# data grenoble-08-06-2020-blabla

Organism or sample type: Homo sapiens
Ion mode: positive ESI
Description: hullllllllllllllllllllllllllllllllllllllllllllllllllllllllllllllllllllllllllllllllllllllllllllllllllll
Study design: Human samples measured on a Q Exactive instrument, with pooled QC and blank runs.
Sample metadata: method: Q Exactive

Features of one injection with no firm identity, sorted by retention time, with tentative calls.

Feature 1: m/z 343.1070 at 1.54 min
343.107 (5, C13H19N4O5S+ (precursor)), 232.064 (44), 214.053 (14, C9H12NO3S+ (C4H7N3O2 lost)), 210.087 (7, C9H12N3O3+ (C4H7NO2S lost)), 190.061 (5, C9H8N3O2+ (C4H11NO3S lost)), 112.051 (100, C4H6N3O+)
ID: Ion C13H19N4O5S+, likely [M+H]+ of C13H18N4O5S; structure open. Class: Carboxylic acids and derivatives.
Candidates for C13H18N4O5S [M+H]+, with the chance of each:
  Nc1ccn(C2OC(CSCCC(N)C(=O)O)=CC2O)c(=O)n1: 0.44
  none of these: 0.56

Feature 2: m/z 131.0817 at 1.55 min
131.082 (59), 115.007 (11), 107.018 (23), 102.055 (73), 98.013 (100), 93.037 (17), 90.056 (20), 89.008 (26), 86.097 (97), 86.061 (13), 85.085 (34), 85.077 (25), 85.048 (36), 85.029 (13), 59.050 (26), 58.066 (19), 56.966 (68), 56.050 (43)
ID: Ion C5H11N2O2+, likely [M+H]+ of C5H10N2O2; structure open. Some main peaks are unassigned, so the spectrum may be mixed.

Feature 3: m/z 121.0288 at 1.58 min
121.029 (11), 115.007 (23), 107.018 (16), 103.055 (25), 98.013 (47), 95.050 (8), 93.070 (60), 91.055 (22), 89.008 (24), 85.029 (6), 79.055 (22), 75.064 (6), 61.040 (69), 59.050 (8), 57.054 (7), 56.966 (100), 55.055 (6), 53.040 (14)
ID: Tentative composition C7H5O2+. This spectrum alone may not be enough to confirm it. Some main peaks are unassigned, so the spectrum may be mixed.

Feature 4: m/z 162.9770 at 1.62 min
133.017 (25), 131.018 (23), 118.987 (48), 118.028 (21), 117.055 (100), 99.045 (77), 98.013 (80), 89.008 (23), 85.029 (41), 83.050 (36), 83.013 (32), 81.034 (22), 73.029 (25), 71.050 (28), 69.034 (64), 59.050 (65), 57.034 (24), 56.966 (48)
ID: Precursor loses CO2 to 118.987.

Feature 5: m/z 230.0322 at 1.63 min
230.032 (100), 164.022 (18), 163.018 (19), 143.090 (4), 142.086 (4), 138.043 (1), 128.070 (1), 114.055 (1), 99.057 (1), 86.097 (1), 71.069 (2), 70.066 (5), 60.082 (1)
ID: Small ions: 70.066 C4H8N+, 60.082 C3H10N+.

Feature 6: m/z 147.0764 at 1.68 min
147.077 (9, C5H11N2O3+ (precursor)), 130.087 (11), 130.050 (85, C5H8NO3+ (NH3 lost)), 129.018 (6), 119.050 (9), 105.070 (4), 103.013 (35, C2H3N2O3+ (C3H8 lost)), 102.055 (5, C4H8NO2+ (CH3NO lost)), 101.072 (6, C4H9N2O+ (CH2O2 lost)), 91.055 (7), 84.081 (41), 84.045 (100, C4H6NO+ (CH5NO2 lost)), 83.049 (4), 72.081 (24, C4H10N+ (CHNO3 lost)), 72.045 (4, C3H6NO+ (C2H5NO2 lost)), 58.066 (5, C3H8N+ (C2H3NO3 lost))
ID: Likely Glutamine, NC(=O)CCC(N)C(=O)O (C5H10N2O3, [M+H]+). Class: Carboxylic acids and derivatives.
Candidates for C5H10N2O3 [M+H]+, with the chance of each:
  Glutamine, NC(=O)CCC(N)C(=O)O: 0.89
  none of these: 0.11

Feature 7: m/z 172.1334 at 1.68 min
172.133 (100, C9H18NO2+ (precursor)), 154.123 (26, C9H16NO+ (H2O lost)), 149.941 (5), 148.977 (17), 130.966 (6), 126.128 (64, C8H16N+ (CH2O2 lost)), 126.092 (3, C7H12NO+ (C2H6O lost)), 125.961 (4), 112.051 (4), 107.951 (4), 97.089 (4), 89.940 (3), 86.097 (14, C5H12N+ (C4H6O2 lost)), 84.960 (4), 72.045 (3, C3H6NO+ (C6H12O lost)), 70.066 (4, C4H8N+ (C5H10O2 lost)), 69.071 (9, C5H9+ (C4H9NO2 lost)), 58.066 (32, C3H8N+ (C6H10O2 lost))
ID: Ion C9H18NO2+, likely [M+H]+ of C9H17NO2; structure open.

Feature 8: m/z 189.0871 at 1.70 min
189.087 (24, C7H13N2O4+ (precursor)), 143.082 (7, C6H11N2O2+ (CH2O2 lost)), 102.055 (100, C4H8NO2+ (C3H5NO2 lost)), 58.066 (11, C3H8N+ (C4H5NO4 lost)), 56.050 (36, C3H6N+ (C4H7NO4 lost))
ID: Tentatively 2-[3-(carboxymethyl)imidazolidin-1-yl]acetic acid, O=C(O)CN1CCN(CC(=O)O)C1 (C7H12N2O4, [M+H]+). Class: Carboxylic acids and derivatives.
Candidates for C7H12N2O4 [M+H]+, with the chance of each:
  2-[3-(carboxymethyl)imidazolidin-1-yl]acetic acid, O=C(O)CN1CCN(CC(=O)O)C1: 0.63
  none of these: 0.37

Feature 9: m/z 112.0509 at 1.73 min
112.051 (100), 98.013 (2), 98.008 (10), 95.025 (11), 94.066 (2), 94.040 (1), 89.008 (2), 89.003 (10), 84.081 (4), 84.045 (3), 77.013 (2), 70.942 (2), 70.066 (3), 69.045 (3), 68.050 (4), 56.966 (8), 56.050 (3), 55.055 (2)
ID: Ion C4H6N3O+, likely [M+H]+ of C4H5N3O; structure open.

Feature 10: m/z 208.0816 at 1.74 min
191.037 (22), 184.969 (19), 174.985 (7), 119.016 (27), 111.045 (6, C6H7O2+ (CH7NO4 lost)), 103.039 (100, C4H7O3+ (C3H7NO3 lost)), 101.060 (12, C5H9O2+ (C2H5NO4 lost)), 101.006 (5), 87.045 (10, C4H7O2+ (C3H7NO4 lost)), 85.029 (41, C4H5O2+ (C3H9NO4 lost)), 69.034 (6, C4H5O+ (C3H9NO5 lost))
ID: Ion C7H14NO6+, likely [M+NH4]+ of C7H10O6; structure open.

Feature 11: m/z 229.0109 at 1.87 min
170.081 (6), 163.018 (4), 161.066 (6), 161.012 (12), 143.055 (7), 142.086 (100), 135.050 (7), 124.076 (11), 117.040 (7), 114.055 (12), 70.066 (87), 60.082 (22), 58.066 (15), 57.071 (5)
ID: Not annotated.

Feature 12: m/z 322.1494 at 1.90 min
276.071 (4), 262.013 (15), 212.055 (6), 194.045 (5), 193.987 (23), 176.037 (8), 175.977 (4), 132.102 (100, C6H14NO2+ (C7H10O6 lost)), 130.050 (5, C5H8NO3+ (C8H16O5 lost)), 113.977 (4), 90.038 (4), 86.097 (100, C5H12N+), 84.045 (9, C4H6NO+)
ID: Ion C13H24NO8+, likely [M+H]+ of C13H23NO8; structure open.

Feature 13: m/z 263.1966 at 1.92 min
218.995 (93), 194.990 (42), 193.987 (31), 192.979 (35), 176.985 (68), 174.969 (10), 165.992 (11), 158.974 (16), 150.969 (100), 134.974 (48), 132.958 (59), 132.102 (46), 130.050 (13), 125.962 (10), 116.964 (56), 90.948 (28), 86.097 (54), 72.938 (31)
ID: The ion is C12H27N2O4+. Some main peaks are unassigned, so the spectrum may be mixed.

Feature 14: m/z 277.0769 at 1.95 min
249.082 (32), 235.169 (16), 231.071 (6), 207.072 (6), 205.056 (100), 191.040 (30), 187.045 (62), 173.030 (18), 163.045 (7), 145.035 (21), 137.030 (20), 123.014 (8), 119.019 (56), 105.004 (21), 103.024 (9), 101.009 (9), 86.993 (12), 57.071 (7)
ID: Precursor loses CO to 249.082, C5H8O4 to 145.035. Small ions: 57.071 C4H9+.

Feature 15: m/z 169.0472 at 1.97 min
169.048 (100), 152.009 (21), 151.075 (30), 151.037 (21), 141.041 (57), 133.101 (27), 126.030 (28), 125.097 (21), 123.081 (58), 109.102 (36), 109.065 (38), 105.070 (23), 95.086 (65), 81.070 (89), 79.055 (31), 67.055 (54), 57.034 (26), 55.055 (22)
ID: Precursor loses H2O to 151.037. Small ions: 67.055 C5H7+, 57.034 C3H5O+.

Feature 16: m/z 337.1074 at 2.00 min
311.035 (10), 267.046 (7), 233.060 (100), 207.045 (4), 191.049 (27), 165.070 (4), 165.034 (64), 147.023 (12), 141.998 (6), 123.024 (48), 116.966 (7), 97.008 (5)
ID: Ranked ion formulas (unconfirmed): C20H17O5+, score 0.80. Assuming C20H17O5+: fragments: 233.060 C16H9O2+, 165.070 C13H9+. Precursor loses C6H10O4 to 191.049.

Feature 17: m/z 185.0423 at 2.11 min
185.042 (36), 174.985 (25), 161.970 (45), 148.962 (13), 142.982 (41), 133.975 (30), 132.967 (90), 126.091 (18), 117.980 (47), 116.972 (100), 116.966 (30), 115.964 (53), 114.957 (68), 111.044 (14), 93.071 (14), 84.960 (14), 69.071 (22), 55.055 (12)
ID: Tentative composition C6H10NaO5+. Some main peaks are unassigned, so the spectrum may be mixed.

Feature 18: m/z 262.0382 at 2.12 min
262.038 (25, C9H12NO6S+ (precursor)), 216.033 (92, C8H10NO4S+ (CH2O2 lost)), 193.987 (16), 182.081 (5, C9H12NO3+ (piece *Oc1ccc(CC(N)C(=O)O)cc1)), 165.055 (9, C9H9O3+ (H3NO3S lost)), 147.044 (5), 136.076 (100, C8H10NO+ tyrosine immonium), 123.044 (7, C7H7O2+ (C2H5NO4S lost)), 119.049 (21, C8H7O+ (CH5NO5S lost)), 91.055 (15, C7H7+ benzyl/tropylium)
ID: Likely tyrosine O-sulfate, NC(Cc1ccc(OS(=O)(=O)O)cc1)C(=O)O (C9H11NO6S, [M+H]+). Class: Carboxylic acids and derivatives.
Candidates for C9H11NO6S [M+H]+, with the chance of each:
  tyrosine O-sulfate, NC(Cc1ccc(OS(=O)(=O)O)cc1)C(=O)O: 0.76
  none of these: 0.24

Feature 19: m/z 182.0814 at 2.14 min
182.081 (16, C9H12NO3+ (precursor)), 165.055 (41, C9H9O3+ (NH3 lost)), 163.940 (14), 159.969 (12), 147.044 (14, C9H7O2+ (H2O + NH3 lost)), 141.958 (8), 136.076 (100, C8H10NO+ tyrosine immonium), 131.974 (14), 123.945 (8), 123.044 (36, C7H7O2+ (C2H5NO lost)), 119.049 (25, C8H7O+ (CH5NO2 lost)), 113.964 (28), 112.967 (8), 91.055 (16, C7H7+ benzyl/tropylium), 90.948 (13), 72.938 (18), 56.943 (6), 55.935 (11)
ID: Likely Tyrosine, NC(Cc1ccc(O)cc1)C(=O)O (C9H11NO3, [M+H]+). Class: Carboxylic acids and derivatives.
Candidates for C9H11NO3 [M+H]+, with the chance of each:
  Tyrosine, NC(Cc1ccc(O)cc1)C(=O)O: 0.72
  none of these: 0.28

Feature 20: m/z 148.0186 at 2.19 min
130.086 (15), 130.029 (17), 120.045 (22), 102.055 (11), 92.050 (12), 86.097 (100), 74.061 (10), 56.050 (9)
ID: Small ions: 56.050 C3H6N+.

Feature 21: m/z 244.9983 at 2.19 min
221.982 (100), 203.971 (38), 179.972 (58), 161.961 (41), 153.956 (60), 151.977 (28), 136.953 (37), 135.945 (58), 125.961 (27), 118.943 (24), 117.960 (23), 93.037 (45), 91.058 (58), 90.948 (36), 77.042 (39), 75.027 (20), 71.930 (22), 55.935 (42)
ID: Likely inorganic or metal-containing ion.

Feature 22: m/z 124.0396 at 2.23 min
124.040 (100, C6H6NO2+ (precursor)), 112.040 (26), 97.029 (1, C5H5O2+ (HCN lost)), 96.950 (1), 96.045 (21, C5H6NO+ (CO lost)), 82.074 (1), 80.050 (2, C5H6N+ (CO2 lost)), 79.055 (1), 69.034 (2, C4H5O+ (C2HNO lost)), 68.050 (5, C4H6N+ (C2O2 lost)), 56.966 (2)
ID: Ion C6H6NO2+, likely [M+H]+ of C6H5NO2; structure open.

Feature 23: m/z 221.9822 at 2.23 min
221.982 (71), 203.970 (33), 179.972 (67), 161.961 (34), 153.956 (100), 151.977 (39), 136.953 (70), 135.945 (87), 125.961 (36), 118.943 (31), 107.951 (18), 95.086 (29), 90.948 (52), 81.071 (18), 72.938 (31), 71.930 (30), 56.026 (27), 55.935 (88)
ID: Likely inorganic or metal-containing ion.

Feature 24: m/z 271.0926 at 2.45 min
271.093 (12, C11H15N2O6+ (precursor)), 243.034 (5), 203.003 (25), 184.992 (16), 156.998 (27), 140.034 (36, C6H6NO3+ (C5H9NO3 lost)), 139.050 (100, C6H7N2O2+ (C5H8O4 lost)), 116.966 (9), 109.102 (5, C8H13+ (C3H2N2O6 lost)), 95.086 (8, C7H11+ (C4H4N2O6 lost)), 81.071 (5, C6H9+ (C5H6N2O6 lost)), 69.071 (6, C5H9+), 57.071 (6, C4H9+)
ID: Ion C11H15N2O6+, likely [M+H]+ of C11H14N2O6; structure open.
Candidates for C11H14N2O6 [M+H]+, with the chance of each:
  1 Beta-ribofuranosylpyridin-4-one 3-carboxamide, NC(=O)c1cn(C2OC(CO)C(O)C2O)ccc1=O: 0.11
  none of these: 0.89

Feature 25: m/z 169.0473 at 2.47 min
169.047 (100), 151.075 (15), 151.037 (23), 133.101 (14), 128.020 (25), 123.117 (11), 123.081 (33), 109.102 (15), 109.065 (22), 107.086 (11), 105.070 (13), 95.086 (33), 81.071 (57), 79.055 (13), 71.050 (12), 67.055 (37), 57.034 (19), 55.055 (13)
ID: Tentative composition C6H10NaO4+.
